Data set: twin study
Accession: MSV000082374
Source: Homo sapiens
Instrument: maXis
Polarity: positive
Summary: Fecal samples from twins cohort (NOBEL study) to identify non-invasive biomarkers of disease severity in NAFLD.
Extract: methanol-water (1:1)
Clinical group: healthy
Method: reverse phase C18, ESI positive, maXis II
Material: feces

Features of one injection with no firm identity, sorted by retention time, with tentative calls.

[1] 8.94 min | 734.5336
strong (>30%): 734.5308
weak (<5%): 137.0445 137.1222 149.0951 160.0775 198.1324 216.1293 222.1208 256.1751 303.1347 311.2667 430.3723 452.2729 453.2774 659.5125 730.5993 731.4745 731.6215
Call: Ion formula C44H73NNaO6+; adduct and structure open. This ion alone may not settle the call.

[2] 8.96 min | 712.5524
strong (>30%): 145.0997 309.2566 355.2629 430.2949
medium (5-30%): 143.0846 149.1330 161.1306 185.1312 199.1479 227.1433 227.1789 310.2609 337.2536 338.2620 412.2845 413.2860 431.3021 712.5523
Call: Ion C44H74NO6+, likely [M+H]+ of C44H73NO6; structure open. Likely class: Steroids and steroid derivatives.
Possible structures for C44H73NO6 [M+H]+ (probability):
CCCCCCCCC=CCCCCCCCC(=O)OC1CCC2(C)C(CCC3C2CC(=O)C2(C)C(C(C)CCC(=O)NCC(=O)O)CCC32)C1 (in silico): 16%
not listed: 84%
Peaks:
143.0846 C11H11+
145.0997 C11H13+
161.1306 C12H17+
185.1312 C14H17+
199.1479 C15H19+
227.1789 C17H23+
309.2566 C23H33+
355.2629 C24H35O2+
430.2949 C26H40NO4+
431.3021 C26H41NO4+•
712.5523 C44H74NO6+ precursor

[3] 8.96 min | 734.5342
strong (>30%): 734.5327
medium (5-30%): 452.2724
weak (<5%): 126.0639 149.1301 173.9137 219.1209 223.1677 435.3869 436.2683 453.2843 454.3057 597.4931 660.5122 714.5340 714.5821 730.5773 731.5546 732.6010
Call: Ion formula C44H73NNaO6+; adduct and structure open. This ion alone may not settle the call.

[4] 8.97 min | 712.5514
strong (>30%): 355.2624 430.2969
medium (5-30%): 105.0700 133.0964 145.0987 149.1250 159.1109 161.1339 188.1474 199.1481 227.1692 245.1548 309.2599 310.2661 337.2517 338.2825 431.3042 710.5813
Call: Ion formula C44H74NO6+; adduct and structure open. This scan alone may not settle the call.

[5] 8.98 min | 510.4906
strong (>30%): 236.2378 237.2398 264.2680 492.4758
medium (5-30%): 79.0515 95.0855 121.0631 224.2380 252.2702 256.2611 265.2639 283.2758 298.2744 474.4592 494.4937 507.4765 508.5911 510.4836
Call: Ion formula C32H64NO3+; adduct and structure open. This scan alone may not settle the call.

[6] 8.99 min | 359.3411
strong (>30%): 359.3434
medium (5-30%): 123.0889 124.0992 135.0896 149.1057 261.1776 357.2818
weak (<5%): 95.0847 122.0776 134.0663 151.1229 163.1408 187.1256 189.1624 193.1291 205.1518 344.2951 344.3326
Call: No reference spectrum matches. No confident formula. Fragments with one fitting formula: 151.1229 C9H15N2+, 149.1057 C9H13N2+, 95.0847 C7H11+.

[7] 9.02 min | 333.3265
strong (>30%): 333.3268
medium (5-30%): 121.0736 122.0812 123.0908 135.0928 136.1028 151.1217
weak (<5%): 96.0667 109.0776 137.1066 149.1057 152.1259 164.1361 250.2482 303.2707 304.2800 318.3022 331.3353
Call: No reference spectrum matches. No confident formula. Fragments with one fitting formula: 151.1217 C9H15N2+, 123.0908 C7H11N2+, 122.0812 C4H12NO3+.

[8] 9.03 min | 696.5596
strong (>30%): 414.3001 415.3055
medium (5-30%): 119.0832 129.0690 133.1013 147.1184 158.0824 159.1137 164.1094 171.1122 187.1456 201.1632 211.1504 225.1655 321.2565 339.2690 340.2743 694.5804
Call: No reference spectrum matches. No confident formula. Fragments with one fitting formula: 129.0690 C10H9+.
